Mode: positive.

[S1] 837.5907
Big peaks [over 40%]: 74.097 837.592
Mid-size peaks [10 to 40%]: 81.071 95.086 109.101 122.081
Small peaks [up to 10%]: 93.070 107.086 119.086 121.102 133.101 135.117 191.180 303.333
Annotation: Ion formula C42H86NaO14+; adduct and structure open. Another ion of the same compound would help confirm this. Eluted at 10.5 min.

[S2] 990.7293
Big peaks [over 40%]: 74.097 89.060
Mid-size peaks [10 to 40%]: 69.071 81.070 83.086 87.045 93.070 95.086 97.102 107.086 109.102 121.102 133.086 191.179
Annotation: Small ions: 109.102 C8H13+, 107.086 C8H11+, 97.102 C7H13+, 95.086 C7H11+, 93.070 C7H9+, 89.060 C4H9O2+, 87.045 C4H7O2+, 83.086 C6H11+, 81.070 C6H9+. No confident formula. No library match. Eluted at 10.5 min.

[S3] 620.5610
Big peaks [over 40%]: 74.097
Mid-size peaks [10 to 40%]: 57.071 [C4H9+] 81.070 [C6H9+] 95.086 [C7H11+] 109.101 [C8H13+] 121.101 191.179 [C14H23+]
Small peaks [up to 10%]: 107.086 [C8H11+] 133.101 135.117 147.117 149.132 [C11H17+] 163.148 [C12H19+] 173.132 [C13H17+]
Annotation: Ion formula probably C39H74NO4+. Eluted at 10.4 min.

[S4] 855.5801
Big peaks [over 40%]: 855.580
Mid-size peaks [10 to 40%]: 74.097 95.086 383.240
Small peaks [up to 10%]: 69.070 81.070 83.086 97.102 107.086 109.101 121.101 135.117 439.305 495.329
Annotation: Small ions: 109.101 C8H13+, 107.086 C8H11+, 97.102 C7H13+, 95.086 C7H11+, 83.086 C6H11+. No confident formula. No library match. Eluted at 10.4 min.

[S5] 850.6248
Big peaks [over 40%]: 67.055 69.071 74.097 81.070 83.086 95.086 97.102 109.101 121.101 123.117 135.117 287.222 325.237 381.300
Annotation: Small ions: 109.101 C8H13+, 97.102 C7H13+, 95.086 C7H11+, 83.086 C6H11+, 81.070 C6H9+. No confident formula. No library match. Eluted at 10.4 min.

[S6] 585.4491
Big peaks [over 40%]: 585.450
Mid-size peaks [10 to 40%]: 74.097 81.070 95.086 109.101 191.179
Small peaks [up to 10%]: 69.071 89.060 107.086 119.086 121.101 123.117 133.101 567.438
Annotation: Small ions: 119.086 C9H11+, 109.101 C8H13+, 107.086 C8H11+, 95.086 C7H11+, 89.060 C4H9O2+, 81.070 C6H9+. No confident formula. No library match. Eluted at 10.3 min.

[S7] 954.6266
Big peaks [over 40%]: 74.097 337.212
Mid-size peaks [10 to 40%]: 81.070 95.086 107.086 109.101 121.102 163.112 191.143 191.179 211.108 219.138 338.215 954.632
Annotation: Small ions: 163.112 C11H15O+, 109.101 C8H13+, 107.086 C8H11+, 95.086 C7H11+, 81.070 C6H9+. No confident formula. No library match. Eluted at 10.3 min.

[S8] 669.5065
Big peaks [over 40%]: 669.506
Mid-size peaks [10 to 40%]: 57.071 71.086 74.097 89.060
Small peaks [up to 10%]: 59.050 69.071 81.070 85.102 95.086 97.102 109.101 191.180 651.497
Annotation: Mass differences fit H2O to 651.497. Small ions: 109.101 C8H13+, 97.102 C7H13+, 95.086 C7H11+, 89.060 C4H9O2+, 85.102 C6H13+, 81.070 C6H9+. No confident formula. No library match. Eluted at 10.5 min.

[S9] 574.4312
Big peaks [over 40%]: 74.097 191.179 [C14H23+]
Mid-size peaks [10 to 40%]: 57.071 [C4H9+] 81.070 [C6H9+] 95.086 [C7H11+] 107.086 [C8H11+] 109.101 [C8H13+] 119.086 [C9H11+] 121.101 123.117 135.117 149.133 [C11H17+] 163.148 [C12H19+]
Small peaks [up to 10%]: 69.070 [C5H9+]
Annotation: Ion formula probably C31H60NO8+. This spectrum alone may not be enough to confirm it. Eluted at 10.5 min.

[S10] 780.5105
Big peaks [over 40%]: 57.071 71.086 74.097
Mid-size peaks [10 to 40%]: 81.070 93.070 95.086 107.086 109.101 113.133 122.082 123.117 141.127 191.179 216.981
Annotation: Small ions: 141.127 C9H17O+, 122.082 C4H12NO3+, 113.133 C8H17+, 109.101 C8H13+, 107.086 C8H11+, 95.086 C7H11+, 93.070 C7H9+. No confident formula. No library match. Eluted at 10.3 min.

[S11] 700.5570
Big peaks [over 40%]: 57.071 [C4H9+] 74.097
Mid-size peaks [10 to 40%]: 59.050 [C3H7O+] 71.086 [C5H11+] 85.102 [C6H13+] 89.060 [C4H9O2+] 171.138 [C10H19O2+] 191.179 [C14H23+]
Small peaks [up to 10%]: 81.070 [C6H9+] 95.086 [C7H11+] 109.101 [C8H13+] 121.102 133.086 135.117
Annotation: Ion formula probably C36H78NO11+. Eluted at 10.5 min.

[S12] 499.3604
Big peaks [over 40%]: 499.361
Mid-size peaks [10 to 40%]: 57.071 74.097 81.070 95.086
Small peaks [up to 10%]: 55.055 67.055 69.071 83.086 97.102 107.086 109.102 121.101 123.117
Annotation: Small ions: 109.102 C8H13+, 107.086 C8H11+, 97.102 C7H13+, 95.086 C7H11+, 81.070 C6H9+, 67.055 C5H7+. No confident formula. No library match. Eluted at 10.4 min.

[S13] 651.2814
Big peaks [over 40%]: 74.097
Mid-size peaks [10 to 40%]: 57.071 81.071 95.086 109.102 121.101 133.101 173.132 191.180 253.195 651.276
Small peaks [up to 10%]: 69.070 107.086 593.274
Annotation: Small ions: 173.132 C13H17+, 109.102 C8H13+, 107.086 C8H11+, 95.086 C7H11+. No confident formula. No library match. Eluted at 10.3 min.

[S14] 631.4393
Big peaks [over 40%]: 631.438 [precursor]
Small peaks [up to 10%]: 57.071 [C4H9+] 69.071 [C5H9+] 74.097 81.070 [C6H9+] 93.070 [C7H9+] 95.086 [C7H11+] 109.101 [C8H13+] 121.101 157.852 173.132 [C13H17+] 191.179 [C14H23+] 217.040 375.199 [C16H32NaO8+]
Annotation: Ion formula C32H64NaO10+; adduct and structure open. Class: Fatty Acyls. Another ion of the same compound would help confirm this. Eluted at 10.3 min.

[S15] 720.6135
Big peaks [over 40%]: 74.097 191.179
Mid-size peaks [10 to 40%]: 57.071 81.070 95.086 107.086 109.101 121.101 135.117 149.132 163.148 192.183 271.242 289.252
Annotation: Candidate ion formulas, none certain: C44H82NO6+ 0.85. Under C44H82NO6+: fragments: 271.242 C20H31+, 191.179 C14H23+, 163.148 C12H19+, 149.132 C11H17+, 109.101 C8H13+, 107.086 C8H11+, 95.086 C7H11+, 81.070 C6H9+, 57.071 C4H9+. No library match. Eluted at 10.5 min.

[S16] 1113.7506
Big peaks [over 40%]: 1113.750 [precursor]
Mid-size peaks [10 to 40%]: 599.414 1055.708 [C54H96N8NaO11+] 1056.710
Small peaks [up to 10%]: 81.070 [C6H9+] 95.086 [C7H11+] 109.101 [C8H13+] 712.500 713.504 984.673 1027.712 1057.714 1095.743 [C57H100N8NaO11+] 1096.741
Annotation: Ion formula probably C57H102N8NaO12+. Eluted at 10.4 min.

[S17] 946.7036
Big peaks [over 40%]: 74.097 89.060 [C4H9O2+] 133.086
Mid-size peaks [10 to 40%]: 69.070 [C5H9+] 71.086 [C5H11+] 73.065 [C4H9O+] 81.070 [C6H9+] 83.086 [C6H11+] 87.045 [C4H7O2+] 93.070 [C7H9+] 95.086 [C7H11+] 97.102 [C7H13+] 109.101 [C8H13+] 191.180 [C14H23+]
Annotation: Ion formula probably C48H100NO16+. Eluted at 10.5 min.

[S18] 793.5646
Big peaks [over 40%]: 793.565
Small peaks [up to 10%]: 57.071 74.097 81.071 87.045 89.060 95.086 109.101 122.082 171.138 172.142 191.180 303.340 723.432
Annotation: Ion formula C40H82NaO13+; adduct and structure open. Another ion of the same compound would help confirm this. Eluted at 10.5 min.

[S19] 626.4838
Big peaks [over 40%]: 283.263 [C18H35O2+]
Mid-size peaks [10 to 40%]: 89.060 [C4H9O2+] 284.266
Small peaks [up to 10%]: 57.071 71.086 74.097 81.070 95.086 133.086 285.269
Annotation: Likely CCCCCCCCCCCCCCCC(=O)OCCOCCOCCOCCOCCOCCOCCOCCO or a close isomer (C32H64O10, [M+NH4]+). Class: Fatty Acyls. Eluted at 10.3 min.
Chance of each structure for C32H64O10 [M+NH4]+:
CCCCCCCCCCCCCCCC(=O)OCCOCCOCCOCCOCCOCCOCCOCCO, p=0.78
none of these, p=0.22

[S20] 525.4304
Big peaks [over 40%]: 69.071 [C5H9+] 74.097 81.070 [C6H9+] 89.060 95.086 [C7H11+] 109.101 [C8H13+] 121.101 129.055 [C6H9O3+] 133.086 135.117
Mid-size peaks [10 to 40%]: 83.086 [C6H11+] 107.086 [C8H11+] 163.148 [C12H19+] 191.180 [C14H23+]
Annotation: Ion formula probably C35H57O3+. Eluted at 10.3 min.

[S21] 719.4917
Big peaks [over 40%]: 719.491 [precursor]
Mid-size peaks [10 to 40%]: 74.097 191.179 [C14H23+]
Small peaks [up to 10%]: 57.071 [C4H9+] 79.941 81.070 [C6H9+] 95.086 [C7H11+] 107.086 [C8H11+] 109.102 [C8H13+] 121.102 135.117 151.062 173.133 [C13H17+] 192.183
Annotation: Ion formula C36H72NaO12+; adduct and structure open. Another ion of the same compound would help confirm this. Eluted at 10.3 min.

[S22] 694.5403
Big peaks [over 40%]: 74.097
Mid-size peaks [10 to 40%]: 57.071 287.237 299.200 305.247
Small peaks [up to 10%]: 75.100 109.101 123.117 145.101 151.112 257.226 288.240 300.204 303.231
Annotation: Small ions: 109.101 C8H13+. No confident formula. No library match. Eluted at 10.4 min.

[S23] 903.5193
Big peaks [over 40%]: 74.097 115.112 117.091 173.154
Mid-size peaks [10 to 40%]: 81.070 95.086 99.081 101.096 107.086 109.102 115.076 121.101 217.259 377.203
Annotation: Small ions: 173.154 C10H21O2+, 117.091 C6H13O2+, 115.112 C7H15O+, 115.076 C6H11O2+, 109.102 C8H13+, 107.086 C8H11+, 101.096 C6H13O+, 99.081 C6H11O+, 95.086 C7H11+. No confident formula. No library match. Eluted at 10.3 min.

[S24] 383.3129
Big peaks [over 40%]: 383.313 [precursor]
Mid-size peaks [10 to 40%]: 74.097 95.086 [C7H11+] 109.102 [C8H13+]
Small peaks [up to 10%]: 57.071 [C4H9+] 69.070 [C5H9+] 81.070 [C6H9+] 83.086 [C6H11+] 97.101 [C7H13+] 107.086 [C8H11+] 121.101 159.117 197.133 303.342
Annotation: Ion C21H44NaO4+, likely [M+Na]+ of C21H44O4; structure open. Another ion of the same compound would help confirm this. Eluted at 10.5 min.

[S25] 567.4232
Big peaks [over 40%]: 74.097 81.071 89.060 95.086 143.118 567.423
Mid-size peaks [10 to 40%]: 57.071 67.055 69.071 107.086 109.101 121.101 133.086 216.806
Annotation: Small ions: 143.118 C7H15N2O+, 109.101 C8H13+, 107.086 C8H11+, 95.086 C7H11+, 89.060 C4H9O2+. No confident formula. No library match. Eluted at 10.3 min.

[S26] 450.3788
Big peaks [over 40%]: 74.097 [C4H12N+] 89.060 283.263
Mid-size peaks [10 to 40%]: 57.071 [C4H9+] 71.086 [C5H11+] 81.070 [C6H9+] 95.086 [C7H11+] 133.086 239.148 284.266
Small peaks [up to 10%]: 59.050 [C3H7O+] 69.070 [C5H9+] 85.102 [C6H13+] 109.102 [C8H13+]
Annotation: Ion formula probably C24H52NO6+. Eluted at 10.4 min.

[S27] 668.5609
Big peaks [over 40%]: 74.097
Mid-size peaks [10 to 40%]: 57.071 [C4H9+] 71.086 [C5H11+] 85.102 [C6H13+] 89.060 95.086 [C7H11+] 191.180 [C14H23+] 287.200
Small peaks [up to 10%]: 59.050 [C3H7O+] 69.071 [C5H9+] 81.070 [C6H9+] 109.101 [C8H13+] 121.101 363.251
Annotation: Ion formula probably C43H74NO4+. Eluted at 10.5 min.

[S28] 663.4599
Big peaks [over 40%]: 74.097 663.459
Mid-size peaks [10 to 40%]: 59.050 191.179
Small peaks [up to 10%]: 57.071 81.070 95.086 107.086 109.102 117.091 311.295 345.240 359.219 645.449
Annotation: Small ions: 117.091 C6H13O2+, 109.102 C8H13+, 107.086 C8H11+, 95.086 C7H11+. No confident formula. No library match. Eluted at 10.3 min.

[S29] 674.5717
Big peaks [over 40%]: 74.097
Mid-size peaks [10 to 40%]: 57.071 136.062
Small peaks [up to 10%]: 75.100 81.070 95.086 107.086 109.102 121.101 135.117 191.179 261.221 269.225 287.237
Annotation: Small ions: 136.062 C5H6N5+, 95.086 C7H11+. No confident formula. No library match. Eluted at 10.5 min.

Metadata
Source given for the study: environmental samples
Mass spectrometer: Q Exactive HF
Preparation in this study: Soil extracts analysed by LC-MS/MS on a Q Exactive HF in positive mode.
Run details: method: positive mode LC-MS/MS, Q Exactive HF; material: forest soil; setting: forest
Data set: Tuebingen Forest Soil Meta-Metabolome
Keywords: Soil, Meta-Metabolome
Accession: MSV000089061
